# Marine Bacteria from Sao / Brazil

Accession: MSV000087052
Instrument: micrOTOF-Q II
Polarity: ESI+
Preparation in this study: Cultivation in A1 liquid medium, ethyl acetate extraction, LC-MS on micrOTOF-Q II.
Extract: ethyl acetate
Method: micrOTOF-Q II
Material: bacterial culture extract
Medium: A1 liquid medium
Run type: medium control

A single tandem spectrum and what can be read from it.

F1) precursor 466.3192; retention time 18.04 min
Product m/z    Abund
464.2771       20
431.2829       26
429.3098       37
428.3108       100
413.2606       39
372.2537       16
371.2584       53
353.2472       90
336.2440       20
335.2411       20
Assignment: Tentative composition C26H44NO6+.
